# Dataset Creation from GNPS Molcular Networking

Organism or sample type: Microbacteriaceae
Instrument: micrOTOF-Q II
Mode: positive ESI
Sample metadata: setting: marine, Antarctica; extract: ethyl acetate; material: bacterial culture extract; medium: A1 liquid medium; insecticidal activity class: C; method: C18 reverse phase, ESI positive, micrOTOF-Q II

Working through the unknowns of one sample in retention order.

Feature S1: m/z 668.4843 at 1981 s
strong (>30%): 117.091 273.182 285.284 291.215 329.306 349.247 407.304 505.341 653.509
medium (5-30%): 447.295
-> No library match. Formula: undetermined. Fragments with one fitting formula: 117.091 C6H13O2+.

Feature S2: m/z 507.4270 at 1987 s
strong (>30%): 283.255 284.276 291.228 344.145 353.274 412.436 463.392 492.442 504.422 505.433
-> Ion formula probably C28H59O7+. This ion alone may not settle the call. Some main peaks are unassigned, so the spectrum may be mixed.

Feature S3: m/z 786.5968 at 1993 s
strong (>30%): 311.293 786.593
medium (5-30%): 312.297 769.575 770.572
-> Likely formula C40H80O13 ([M+NH4]+, ion C40H84NO13+). This scan alone may not settle the call. (p = 0.80).
Chance of each structure for C40H80O13 [M+NH4]+: CCCCCCCCCCCCCCCCCC(=O)OCCOCCOCCOCCOCCOCCOCCOCCOCCOCCOCCO (33%); something else (67%)
Assigned peaks: 786.593 C40H84NO13+ precursor; 311.293 C20H39O2+

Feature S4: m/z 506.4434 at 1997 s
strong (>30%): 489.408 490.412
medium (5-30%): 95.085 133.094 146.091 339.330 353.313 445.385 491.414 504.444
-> Ion formula probably C28H60NO6+. This scan alone may not settle the call. Some main peaks are unassigned, so the spectrum may be mixed.

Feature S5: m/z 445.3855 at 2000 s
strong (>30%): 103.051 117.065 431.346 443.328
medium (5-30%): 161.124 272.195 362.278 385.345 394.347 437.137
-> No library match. Formula: undetermined. Fragments with one fitting formula: 117.065 C4H9N2O2+.

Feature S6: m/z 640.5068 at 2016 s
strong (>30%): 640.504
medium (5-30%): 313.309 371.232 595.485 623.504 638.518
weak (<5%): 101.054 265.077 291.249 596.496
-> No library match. Formula: undetermined.

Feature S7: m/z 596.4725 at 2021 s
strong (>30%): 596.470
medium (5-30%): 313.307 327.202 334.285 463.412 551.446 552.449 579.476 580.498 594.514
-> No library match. Formula: undetermined. Neutral losses: CH3NO to 551.446.

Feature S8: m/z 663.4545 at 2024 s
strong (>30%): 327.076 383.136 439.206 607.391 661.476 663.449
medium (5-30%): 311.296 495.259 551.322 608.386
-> Ion formula probably C42H64O4P+. This ion alone may not settle the call.

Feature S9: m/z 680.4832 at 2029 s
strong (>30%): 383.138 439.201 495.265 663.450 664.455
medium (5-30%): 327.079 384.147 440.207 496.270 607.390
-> Likely Tris(2,4-di-tert-butylphenyl)phosphate, CC(C)(C)c1ccc(OP(=O)(Oc2ccc(C(C)(C)C)cc2C(C)(C)C)Oc2ccc(C(C)(C)C)cc2C(C)(C)C)c(C(C)(C)C)c1 (C42H63O4P, [M+NH4]+). (p = 0.75).
Chance of each structure for C42H63O4P [M+NH4]+: Tris(2,4-di-tert-butylphenyl)phosphate, CC(C)(C)c1ccc(OP(=O)(Oc2ccc(C(C)(C)C)cc2C(C)(C)C)Oc2ccc(C(C)(C)C)cc2C(C)(C)C)c(C(C)(C)C)c1 (75%); something else (25%)
Assigned peaks: 664.455 C42H65O4P+•; 663.450 C42H64O4P+ (NH3 lost); 607.390 C38H56O4P+ (C4H11N lost); 495.265 C30H40O4P+; 439.201 C26H32O4P+; 383.138 C22H24O4P+

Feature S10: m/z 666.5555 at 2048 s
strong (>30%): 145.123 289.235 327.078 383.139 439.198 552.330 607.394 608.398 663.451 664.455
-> Ion formula probably C36H76NO9+. This scan alone may not settle the call. Some main peaks are unassigned, so the spectrum may be mixed.

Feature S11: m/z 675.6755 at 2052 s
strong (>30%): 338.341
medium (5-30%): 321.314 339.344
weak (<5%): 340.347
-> Ion formula probably C44H87N2O2+. This ion alone may not settle the call. (p = 0.56).
Assigned peaks: 338.341 C22H44NO+; 321.314 C22H41O+

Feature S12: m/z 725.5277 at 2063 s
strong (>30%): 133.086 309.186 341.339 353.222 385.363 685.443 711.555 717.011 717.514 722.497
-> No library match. Formula: undetermined. Fragments with one fitting formula: 133.086 C6H13O3+. Commonly read as 133.086 (polyethylene glycol unit), though other structures fit.

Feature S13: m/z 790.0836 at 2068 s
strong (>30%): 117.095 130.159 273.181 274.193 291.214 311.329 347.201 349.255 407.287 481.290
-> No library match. Formula: undetermined. Fragments with one fitting formula: 130.159 C8H20N+.

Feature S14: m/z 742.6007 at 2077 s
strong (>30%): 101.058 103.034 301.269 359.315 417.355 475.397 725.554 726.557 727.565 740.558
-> Ion formula probably C46H80NO6+.

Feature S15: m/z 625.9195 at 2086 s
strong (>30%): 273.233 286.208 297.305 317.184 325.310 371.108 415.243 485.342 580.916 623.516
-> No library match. Formula: undetermined.

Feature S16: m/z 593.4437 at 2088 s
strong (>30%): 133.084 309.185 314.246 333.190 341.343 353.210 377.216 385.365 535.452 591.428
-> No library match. Formula: undetermined.

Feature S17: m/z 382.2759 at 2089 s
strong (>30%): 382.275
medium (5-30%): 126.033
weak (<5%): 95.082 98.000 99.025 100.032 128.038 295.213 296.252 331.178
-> Ion formula probably C22H40NO2S+. This scan alone may not settle the call.

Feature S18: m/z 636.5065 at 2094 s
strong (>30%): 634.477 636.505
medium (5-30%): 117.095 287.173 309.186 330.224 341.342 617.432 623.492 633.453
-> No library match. Formula: undetermined.

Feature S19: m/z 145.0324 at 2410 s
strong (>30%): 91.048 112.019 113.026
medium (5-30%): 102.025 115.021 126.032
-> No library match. Formula: undetermined. Neutral losses: CH2O to 115.021, HNCO to 102.025.

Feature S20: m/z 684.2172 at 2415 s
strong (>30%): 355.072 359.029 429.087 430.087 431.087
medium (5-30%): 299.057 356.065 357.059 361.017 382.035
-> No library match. Ranked ion formulas (unconfirmed): C30H38NO17+ (score 0.29, explains 94%).
